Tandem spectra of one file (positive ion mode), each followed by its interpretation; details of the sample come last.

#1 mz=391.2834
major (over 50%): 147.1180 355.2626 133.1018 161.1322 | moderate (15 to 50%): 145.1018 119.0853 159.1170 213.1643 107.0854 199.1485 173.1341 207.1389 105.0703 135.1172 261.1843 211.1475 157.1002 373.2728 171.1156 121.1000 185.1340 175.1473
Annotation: Peaks explained: 355.2626 C24H35O2+, 161.1322 C12H17+, 147.1180 C11H15+, 145.1018 C11H13+, 133.1018 C10H13+, 119.0853 C9H11+. Ion C24H39O4+, likely [M+H]+ of C24H38O4; structure open. Class: Steroids and steroid derivatives. Observed at 2.4 min.
Candidates, with the chance of each: CC(CCC(=O)O)C1CCC2C3CC(=O)C4CC(O)CCC4(C)C3CCC12C as [M+H]+ 16%; 3beta,7beta-Dihydroxychol-5-en-24-oic Acid, CC(CCC(=O)O)C1CCC2C3C(O)C=C4CC(O)CCC4(C)C3CCC12C as [M+H]+ 6%; Muricholic acid, CC(CCC(=O)O)C1CCC2C3C(O)C(O)C4CC(O)CCC4(C)C3CCC12C as [M+H-H2O]+ 4%; 12alpha-hydroxy-3-oxo-5beta-cholan-24-oate, CC(CCC(=O)O)C1CCC2C3CCC4CC(=O)CCC4(C)C3CC(O)C12C as [M+H]+ 4%; none of these 70%

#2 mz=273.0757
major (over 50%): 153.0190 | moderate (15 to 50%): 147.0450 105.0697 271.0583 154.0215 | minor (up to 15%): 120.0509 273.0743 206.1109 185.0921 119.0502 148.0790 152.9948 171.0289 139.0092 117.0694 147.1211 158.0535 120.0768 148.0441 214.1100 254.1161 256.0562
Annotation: Fragment formulas: 153.0190 C7H5O4+, 147.0450 C9H7O2+, 105.0697 C8H9+. Tentatively naringenin, O=C1CC(c2ccc(O)cc2)Oc2cc(O)cc(O)c21 or a related isomer (C15H12O5, [M+H]+). Observed at 2.4 min.
Candidates for C15H12O5 [M+H]+, with the chance of each: naringenin, O=C1CC(c2ccc(O)cc2)Oc2cc(O)cc(O)c21 23%; Naringenin chalcone, O=C(C=Cc1ccc(O)cc1)c1c(O)cc(O)cc1O 9%; none of these 68%

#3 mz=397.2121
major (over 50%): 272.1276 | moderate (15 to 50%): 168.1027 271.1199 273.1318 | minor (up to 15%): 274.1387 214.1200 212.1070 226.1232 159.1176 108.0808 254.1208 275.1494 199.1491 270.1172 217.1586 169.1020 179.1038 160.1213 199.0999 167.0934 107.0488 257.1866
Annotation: Ion C23H29N2O4+, likely [M+H]+ of C23H28N2O4; structure open. Observed at 2.5 min.

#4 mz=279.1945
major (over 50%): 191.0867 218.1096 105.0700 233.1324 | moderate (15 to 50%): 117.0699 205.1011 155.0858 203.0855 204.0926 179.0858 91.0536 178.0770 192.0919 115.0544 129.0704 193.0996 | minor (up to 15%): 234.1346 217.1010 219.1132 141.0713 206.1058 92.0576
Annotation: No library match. No formula scored well. Fragments with one fitting formula: 117.0699 C9H9+, 105.0700 C8H9+, 91.0536 C7H7+. Observed at 2.5 min.

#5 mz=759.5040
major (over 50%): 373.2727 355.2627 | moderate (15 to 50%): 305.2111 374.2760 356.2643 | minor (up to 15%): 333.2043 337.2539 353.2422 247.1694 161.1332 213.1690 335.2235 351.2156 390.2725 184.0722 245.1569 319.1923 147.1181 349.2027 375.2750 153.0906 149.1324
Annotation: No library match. No formula scored well. Fragments with one fitting formula: 161.1332 C12H17+, 149.1324 C11H17+. Observed at 2.7 min.

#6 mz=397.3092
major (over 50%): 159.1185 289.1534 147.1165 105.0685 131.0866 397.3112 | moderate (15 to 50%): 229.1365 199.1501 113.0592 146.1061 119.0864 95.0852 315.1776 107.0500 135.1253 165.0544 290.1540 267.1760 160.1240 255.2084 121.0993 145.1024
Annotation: Ion formula probably C27H41O2+. Some main peaks are unassigned, so the spectrum may be mixed. Observed at 2.7 min.

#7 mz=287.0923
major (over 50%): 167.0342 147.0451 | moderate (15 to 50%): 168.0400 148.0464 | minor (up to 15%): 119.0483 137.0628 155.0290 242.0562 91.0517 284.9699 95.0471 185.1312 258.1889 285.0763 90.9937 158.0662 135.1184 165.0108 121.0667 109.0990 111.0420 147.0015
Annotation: Fragment formulas: 167.0342 C8H7O4+, 147.0451 C9H7O2+. Ion formula probably C16H15O5+. Observed at 2.8 min.
Candidates for C16H14O5 [M+H]+, with the chance of each: Sakuranetin, COc1cc(O)c2c(c1)OC(c1ccc(O)cc1)CC2=O 19%; Helichrysetin, COc1cc(O)cc(O)c1C(=O)C=Cc1ccc(O)cc1 4%; COc1cc(O)cc2c1C(=O)CC(c1ccc(O)cc1)O2 3%; Poriol, Cc1c(O)cc2c(c1O)C(=O)CC(c1ccc(O)cc1)O2 3%; none of these 71%

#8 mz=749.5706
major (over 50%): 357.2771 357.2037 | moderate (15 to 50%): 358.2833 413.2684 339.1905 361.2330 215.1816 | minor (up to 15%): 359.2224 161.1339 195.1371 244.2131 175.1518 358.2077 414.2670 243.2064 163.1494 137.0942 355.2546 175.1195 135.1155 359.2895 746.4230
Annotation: Ion formula probably C48H77O6+. This scan alone may not settle the call. Observed at 2.9 min.

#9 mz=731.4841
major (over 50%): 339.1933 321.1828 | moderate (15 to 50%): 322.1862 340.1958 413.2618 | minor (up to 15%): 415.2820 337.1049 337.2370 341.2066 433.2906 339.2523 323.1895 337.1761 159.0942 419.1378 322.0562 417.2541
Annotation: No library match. Formula candidates: C41H67N2O9+, score 0.10. Observed at 3.4 min.

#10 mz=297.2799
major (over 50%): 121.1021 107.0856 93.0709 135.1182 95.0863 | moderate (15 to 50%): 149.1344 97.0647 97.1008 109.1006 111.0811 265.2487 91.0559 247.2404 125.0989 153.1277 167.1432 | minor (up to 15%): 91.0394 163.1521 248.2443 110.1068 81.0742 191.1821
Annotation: Ion C19H37O2+, likely [M+H]+ of C19H36O2; structure open. Observed at 5.7 min.

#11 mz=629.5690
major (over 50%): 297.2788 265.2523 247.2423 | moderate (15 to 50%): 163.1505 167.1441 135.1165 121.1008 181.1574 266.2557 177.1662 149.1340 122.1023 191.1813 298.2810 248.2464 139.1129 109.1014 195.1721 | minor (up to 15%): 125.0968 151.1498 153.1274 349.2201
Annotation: Ion formula probably C38H77O6+. Another ion of the same compound would help confirm this. Observed at 5.8 min.

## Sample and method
Organism or sample type: Mus musculus
Instrument: impact
Run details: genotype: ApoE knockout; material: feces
Dataset: ApoE-Knockout Mice Hypoxia Antibiotics
Keywords: Fecal, Mouse, Hypoxia
